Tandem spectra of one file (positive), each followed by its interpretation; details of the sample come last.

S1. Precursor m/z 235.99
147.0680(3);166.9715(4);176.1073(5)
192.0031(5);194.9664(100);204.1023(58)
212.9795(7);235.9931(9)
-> Likely inorganic or metal-containing ion. RT 235 s.

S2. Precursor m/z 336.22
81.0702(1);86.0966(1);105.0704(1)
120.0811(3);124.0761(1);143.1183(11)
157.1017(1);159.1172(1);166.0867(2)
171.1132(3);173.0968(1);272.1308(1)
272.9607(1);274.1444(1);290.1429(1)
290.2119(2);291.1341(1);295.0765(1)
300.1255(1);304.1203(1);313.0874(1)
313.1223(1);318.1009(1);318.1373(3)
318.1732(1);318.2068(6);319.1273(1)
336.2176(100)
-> Fragments with one fitting formula: 159.1172 C12H15+, 157.1017 C12H13+, 124.0761 C7H10NO+, 120.0811 C8H10N+, 105.0704 C8H9+, 86.0966 C5H12N+, 81.0702 C6H9+. Possible markers: 120.0811 (phenylalanine immonium). RT 236 s.

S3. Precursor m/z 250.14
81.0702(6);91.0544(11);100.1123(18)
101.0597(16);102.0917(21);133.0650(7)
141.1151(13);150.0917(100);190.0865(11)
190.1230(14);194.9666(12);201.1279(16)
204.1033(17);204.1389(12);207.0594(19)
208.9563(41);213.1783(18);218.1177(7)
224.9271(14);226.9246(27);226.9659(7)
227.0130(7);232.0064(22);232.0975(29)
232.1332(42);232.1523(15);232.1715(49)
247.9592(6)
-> Fragments with one fitting formula: 102.0917 C5H12NO+, 100.1123 C6H14N+, 81.0702 C6H9+. RT 236 s.

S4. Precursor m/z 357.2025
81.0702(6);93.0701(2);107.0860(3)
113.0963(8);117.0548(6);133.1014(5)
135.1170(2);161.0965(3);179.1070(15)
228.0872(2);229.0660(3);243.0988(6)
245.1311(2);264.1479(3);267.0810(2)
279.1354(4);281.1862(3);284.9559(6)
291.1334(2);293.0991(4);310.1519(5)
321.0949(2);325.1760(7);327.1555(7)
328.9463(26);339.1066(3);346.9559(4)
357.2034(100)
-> Possibly a dimer of the ion at 179.1070. Fragments with one fitting formula: 135.1170 C10H15+, 133.1014 C10H13+, 117.0548 C5H9O3+, 113.0963 C7H13O+, 107.0860 C8H11+, 93.0701 C7H9+, 81.0702 C6H9+. RT 238 s.

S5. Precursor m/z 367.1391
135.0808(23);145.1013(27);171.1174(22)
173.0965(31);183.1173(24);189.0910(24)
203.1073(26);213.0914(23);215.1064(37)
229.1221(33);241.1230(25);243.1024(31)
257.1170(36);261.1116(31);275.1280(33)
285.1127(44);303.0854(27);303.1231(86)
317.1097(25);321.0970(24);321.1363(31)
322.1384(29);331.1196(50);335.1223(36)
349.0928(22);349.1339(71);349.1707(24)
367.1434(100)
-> Fragments with one fitting formula: 171.1174 C13H15+, 145.1013 C11H13+, 135.0808 C9H11O+. RT 239 s.

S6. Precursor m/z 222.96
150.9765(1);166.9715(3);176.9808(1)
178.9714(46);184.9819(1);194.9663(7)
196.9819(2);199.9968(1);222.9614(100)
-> Likely inorganic or metal-containing ion. RT 240 s.

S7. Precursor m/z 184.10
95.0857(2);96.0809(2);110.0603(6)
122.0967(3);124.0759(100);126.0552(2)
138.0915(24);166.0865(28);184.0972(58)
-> Unassigned. RT 240 s.

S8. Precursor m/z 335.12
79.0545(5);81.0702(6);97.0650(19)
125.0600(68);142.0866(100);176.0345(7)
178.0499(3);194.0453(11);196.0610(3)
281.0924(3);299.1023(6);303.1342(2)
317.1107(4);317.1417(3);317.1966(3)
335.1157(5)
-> Fragments with one fitting formula: 142.0866 C7H12NO2+, 125.0600 C7H9O2+, 97.0650 C6H9O+, 81.0702 C6H9+, 79.0545 C6H7+. RT 244 s.

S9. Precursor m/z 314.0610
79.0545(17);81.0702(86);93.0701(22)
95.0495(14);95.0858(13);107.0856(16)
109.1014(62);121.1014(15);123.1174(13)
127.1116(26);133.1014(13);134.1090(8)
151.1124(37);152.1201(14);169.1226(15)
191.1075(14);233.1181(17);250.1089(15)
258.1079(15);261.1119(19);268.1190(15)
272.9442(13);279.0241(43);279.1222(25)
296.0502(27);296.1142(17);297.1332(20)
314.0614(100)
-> Fragments with one fitting formula: 109.1014 C8H13+, 107.0856 C8H11+, 95.0858 C7H11+, 95.0495 C6H7O+, 93.0701 C7H9+, 81.0702 C6H9+, 79.0545 C6H7+. RT 245 s.

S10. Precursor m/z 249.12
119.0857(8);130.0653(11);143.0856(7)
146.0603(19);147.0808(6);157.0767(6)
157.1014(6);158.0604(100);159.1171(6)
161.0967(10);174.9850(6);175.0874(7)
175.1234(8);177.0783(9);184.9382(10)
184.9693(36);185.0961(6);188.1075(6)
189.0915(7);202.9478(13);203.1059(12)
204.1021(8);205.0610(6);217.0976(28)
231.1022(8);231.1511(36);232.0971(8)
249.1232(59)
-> Fragments with one fitting formula: 119.0857 C9H11+. RT 246 s.

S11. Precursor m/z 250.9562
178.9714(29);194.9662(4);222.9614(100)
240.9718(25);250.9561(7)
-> Likely inorganic or metal-containing ion. RT 247 s.

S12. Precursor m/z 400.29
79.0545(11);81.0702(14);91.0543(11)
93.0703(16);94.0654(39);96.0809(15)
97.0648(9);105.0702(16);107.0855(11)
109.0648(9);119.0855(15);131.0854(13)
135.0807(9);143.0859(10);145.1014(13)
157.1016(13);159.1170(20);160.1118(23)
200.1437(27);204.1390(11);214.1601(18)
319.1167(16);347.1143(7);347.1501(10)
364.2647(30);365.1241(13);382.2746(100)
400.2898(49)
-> Fragments with one fitting formula: 160.1118 C11H14N+, 159.1170 C12H15+, 157.1016 C12H13+, 145.1014 C11H13+, 143.0859 C11H11+, 135.0807 C9H11O+, 131.0854 C10H11+, 119.0855 C9H11+, 107.0855 C8H11+, 105.0702 C8H9+, 96.0809 C6H10N+, 94.0654 C6H8N+, 93.0703 C7H9+, 91.0543 C7H7+, 81.0702 C6H9+, 79.0545 C6H7+. RT 248 s.

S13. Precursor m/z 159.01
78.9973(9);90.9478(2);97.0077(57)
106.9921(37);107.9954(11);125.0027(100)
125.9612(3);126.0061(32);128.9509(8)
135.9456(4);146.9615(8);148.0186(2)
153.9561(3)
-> Probably not a sample metabolite as such: calcium adduct ion, CaC6H5N3+. RT 249 s.

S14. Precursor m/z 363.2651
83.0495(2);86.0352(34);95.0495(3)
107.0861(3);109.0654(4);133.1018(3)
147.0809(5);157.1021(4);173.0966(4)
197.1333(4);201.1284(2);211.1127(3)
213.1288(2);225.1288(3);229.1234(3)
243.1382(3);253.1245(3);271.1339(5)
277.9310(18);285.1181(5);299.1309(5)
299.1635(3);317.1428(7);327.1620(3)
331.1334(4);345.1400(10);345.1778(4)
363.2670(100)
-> Fragments with one fitting formula: 157.1021 C12H13+, 133.1018 C10H13+, 109.0654 C7H9O+, 107.0861 C8H11+, 95.0495 C6H7O+, 83.0495 C5H7O+. RT 249 s.

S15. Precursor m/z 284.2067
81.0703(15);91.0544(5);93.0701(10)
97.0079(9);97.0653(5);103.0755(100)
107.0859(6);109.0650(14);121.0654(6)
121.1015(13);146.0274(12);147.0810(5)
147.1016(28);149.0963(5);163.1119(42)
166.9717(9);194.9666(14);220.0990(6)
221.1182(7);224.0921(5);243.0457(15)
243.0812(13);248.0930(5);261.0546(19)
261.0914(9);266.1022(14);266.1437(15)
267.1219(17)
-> Fragments with one fitting formula: 97.0653 C6H9O+, 81.0703 C6H9+. RT 249 s.

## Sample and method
Study organism: Pseudonitzschia
Instrument: Q-Exactive
Study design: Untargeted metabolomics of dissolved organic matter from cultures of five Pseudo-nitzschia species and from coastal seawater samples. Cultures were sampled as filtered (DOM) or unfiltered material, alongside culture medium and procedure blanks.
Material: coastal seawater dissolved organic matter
Extract: unfiltered
Setting: coastal seawater site
Dataset: Pseudonitzschia Metabolomes
Repository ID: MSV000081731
